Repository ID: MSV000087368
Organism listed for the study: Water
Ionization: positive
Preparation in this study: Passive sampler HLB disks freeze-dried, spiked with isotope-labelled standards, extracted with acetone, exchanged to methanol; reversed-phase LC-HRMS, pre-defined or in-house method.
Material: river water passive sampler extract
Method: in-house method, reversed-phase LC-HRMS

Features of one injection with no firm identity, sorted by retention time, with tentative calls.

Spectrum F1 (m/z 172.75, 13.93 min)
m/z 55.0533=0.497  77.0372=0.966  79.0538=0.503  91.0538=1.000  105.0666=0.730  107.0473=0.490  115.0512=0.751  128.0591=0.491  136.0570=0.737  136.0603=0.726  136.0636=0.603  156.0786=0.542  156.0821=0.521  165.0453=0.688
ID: Formula: undetermined. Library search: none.

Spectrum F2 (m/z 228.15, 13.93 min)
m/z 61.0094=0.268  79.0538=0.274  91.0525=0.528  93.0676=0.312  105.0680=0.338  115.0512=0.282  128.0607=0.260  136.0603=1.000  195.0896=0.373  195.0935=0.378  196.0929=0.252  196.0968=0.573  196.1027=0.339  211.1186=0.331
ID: Low-mass fragments fit 79.0538 C6H7+. Formula: undetermined. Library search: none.

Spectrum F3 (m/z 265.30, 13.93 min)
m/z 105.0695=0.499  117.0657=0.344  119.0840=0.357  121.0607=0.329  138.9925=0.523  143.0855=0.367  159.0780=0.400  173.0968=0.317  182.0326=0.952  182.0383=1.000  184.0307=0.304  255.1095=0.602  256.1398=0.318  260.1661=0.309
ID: Formula: undetermined. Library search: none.

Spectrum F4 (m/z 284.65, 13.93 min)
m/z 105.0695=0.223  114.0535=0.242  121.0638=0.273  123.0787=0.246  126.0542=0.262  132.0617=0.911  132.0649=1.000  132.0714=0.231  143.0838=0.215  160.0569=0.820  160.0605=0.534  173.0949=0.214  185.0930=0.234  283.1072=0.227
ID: Formula: undetermined. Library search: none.

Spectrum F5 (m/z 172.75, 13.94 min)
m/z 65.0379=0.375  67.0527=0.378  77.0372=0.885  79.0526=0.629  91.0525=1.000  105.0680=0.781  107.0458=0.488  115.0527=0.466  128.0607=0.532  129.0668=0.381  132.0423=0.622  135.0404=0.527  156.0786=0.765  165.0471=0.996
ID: Formula: undetermined. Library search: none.

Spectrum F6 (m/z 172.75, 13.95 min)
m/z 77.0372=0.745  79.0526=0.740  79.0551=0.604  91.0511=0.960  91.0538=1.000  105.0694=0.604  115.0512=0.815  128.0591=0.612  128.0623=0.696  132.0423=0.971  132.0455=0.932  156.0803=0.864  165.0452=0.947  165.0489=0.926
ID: Formula: undetermined. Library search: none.

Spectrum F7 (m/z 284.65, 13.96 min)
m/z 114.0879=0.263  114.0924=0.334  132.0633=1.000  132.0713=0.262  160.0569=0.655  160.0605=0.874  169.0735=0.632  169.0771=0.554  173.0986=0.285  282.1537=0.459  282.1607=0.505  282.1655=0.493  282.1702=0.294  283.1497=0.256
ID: Formula: undetermined. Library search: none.

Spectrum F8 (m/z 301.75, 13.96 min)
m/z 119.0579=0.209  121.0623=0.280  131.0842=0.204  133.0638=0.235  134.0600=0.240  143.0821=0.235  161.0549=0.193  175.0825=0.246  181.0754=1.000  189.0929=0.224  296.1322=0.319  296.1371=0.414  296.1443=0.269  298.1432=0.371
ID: Formula: undetermined. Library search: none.

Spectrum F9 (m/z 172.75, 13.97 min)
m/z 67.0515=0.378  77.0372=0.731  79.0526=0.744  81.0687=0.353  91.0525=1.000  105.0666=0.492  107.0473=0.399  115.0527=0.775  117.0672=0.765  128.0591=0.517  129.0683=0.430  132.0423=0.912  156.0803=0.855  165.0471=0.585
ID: Formula: undetermined. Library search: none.

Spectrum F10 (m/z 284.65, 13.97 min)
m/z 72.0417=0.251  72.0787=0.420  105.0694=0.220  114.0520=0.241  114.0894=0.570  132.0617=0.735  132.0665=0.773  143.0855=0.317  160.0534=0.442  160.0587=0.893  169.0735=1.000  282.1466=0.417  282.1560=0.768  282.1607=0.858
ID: Formula: undetermined. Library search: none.

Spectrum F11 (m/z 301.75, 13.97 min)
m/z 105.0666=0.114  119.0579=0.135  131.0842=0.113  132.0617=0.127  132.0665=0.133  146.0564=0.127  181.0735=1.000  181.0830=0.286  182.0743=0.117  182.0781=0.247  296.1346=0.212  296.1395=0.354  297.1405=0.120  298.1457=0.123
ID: Formula: undetermined. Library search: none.

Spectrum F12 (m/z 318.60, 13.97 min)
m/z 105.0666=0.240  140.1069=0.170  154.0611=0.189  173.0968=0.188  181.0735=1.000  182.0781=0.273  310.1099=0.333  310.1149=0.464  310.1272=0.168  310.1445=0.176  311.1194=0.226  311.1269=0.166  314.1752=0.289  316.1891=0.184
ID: Formula: undetermined. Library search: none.

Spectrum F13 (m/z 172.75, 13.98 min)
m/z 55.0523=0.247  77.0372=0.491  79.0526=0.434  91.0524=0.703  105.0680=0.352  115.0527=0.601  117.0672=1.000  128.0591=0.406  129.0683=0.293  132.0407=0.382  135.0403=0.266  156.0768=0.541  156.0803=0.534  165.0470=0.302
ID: Formula: undetermined. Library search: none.

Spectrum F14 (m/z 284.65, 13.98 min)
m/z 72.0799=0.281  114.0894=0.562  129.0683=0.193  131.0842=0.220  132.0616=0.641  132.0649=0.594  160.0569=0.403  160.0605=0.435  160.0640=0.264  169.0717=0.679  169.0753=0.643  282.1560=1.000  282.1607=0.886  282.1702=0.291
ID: Formula: undetermined. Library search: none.

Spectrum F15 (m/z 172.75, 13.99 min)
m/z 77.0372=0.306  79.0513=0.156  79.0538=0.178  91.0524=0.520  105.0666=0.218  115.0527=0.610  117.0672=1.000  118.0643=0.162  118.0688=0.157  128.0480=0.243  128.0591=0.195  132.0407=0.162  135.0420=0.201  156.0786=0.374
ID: Formula: undetermined. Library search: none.

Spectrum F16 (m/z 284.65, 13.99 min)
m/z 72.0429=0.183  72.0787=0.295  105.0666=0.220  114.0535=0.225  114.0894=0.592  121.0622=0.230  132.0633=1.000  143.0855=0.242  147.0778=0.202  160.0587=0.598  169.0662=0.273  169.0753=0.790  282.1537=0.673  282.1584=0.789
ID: Formula: undetermined. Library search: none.

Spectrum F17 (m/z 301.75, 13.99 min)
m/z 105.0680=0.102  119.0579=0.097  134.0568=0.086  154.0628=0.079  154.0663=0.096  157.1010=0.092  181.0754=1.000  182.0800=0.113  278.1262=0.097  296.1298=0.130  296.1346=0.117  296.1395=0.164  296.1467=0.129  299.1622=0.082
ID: Formula: undetermined. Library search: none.

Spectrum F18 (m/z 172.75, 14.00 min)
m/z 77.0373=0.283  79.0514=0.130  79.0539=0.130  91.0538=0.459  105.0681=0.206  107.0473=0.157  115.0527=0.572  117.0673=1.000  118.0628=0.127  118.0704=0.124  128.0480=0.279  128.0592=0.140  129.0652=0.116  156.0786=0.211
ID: Formula: undetermined. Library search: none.

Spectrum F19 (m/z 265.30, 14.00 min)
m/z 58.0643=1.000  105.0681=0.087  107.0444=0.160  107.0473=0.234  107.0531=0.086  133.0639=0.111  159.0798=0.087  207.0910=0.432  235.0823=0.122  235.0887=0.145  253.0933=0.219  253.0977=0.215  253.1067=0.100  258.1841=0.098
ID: Formula: undetermined. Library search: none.

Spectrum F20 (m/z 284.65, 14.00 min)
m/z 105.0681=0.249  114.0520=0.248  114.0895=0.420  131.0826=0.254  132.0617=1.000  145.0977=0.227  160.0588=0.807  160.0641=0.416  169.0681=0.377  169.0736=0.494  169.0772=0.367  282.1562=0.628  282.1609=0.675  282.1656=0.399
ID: Formula: undetermined. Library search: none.

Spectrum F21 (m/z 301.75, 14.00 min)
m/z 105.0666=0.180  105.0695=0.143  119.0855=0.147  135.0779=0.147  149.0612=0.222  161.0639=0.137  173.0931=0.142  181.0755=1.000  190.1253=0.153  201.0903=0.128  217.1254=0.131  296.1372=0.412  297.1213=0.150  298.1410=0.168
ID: Formula: undetermined. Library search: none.

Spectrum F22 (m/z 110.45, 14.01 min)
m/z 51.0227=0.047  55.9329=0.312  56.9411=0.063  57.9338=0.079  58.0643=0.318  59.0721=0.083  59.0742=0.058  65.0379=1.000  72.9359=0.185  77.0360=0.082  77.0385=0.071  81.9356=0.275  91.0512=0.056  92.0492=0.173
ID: Formula: undetermined. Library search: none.

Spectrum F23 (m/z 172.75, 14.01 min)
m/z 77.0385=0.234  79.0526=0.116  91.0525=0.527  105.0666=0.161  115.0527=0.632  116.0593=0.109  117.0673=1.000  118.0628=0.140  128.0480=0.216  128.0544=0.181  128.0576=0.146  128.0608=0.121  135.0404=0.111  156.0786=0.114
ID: Formula: undetermined. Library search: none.

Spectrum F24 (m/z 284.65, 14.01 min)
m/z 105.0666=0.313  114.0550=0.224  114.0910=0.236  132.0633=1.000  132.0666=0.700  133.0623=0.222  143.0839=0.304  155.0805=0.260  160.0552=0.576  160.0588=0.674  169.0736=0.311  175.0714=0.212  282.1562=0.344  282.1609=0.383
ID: Formula: undetermined. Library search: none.

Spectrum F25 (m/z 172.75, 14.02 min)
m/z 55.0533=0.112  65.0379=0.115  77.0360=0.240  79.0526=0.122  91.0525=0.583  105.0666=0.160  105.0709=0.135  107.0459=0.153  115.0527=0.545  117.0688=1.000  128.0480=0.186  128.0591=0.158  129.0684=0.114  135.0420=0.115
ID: Formula: undetermined. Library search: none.

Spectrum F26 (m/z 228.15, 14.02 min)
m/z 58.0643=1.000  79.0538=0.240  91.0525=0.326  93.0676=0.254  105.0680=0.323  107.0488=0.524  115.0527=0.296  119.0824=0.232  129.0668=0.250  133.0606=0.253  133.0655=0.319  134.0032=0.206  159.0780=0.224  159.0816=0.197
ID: Low-mass fragments fit 79.0538 C6H7+. Formula: undetermined. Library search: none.

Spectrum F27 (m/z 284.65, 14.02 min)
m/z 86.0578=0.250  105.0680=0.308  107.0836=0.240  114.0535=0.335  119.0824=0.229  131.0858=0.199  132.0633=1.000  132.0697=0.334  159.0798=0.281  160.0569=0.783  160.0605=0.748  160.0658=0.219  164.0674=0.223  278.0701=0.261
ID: Formula: undetermined. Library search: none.

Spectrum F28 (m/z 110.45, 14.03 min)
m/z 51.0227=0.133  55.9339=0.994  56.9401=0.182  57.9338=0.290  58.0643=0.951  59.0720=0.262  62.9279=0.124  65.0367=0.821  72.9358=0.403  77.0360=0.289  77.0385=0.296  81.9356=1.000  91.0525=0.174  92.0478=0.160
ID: Formula: undetermined. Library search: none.

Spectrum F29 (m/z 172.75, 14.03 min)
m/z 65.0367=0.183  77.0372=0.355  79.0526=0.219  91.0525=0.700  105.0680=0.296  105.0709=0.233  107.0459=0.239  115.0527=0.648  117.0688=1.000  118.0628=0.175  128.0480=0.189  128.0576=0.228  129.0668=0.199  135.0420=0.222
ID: Formula: undetermined. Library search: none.
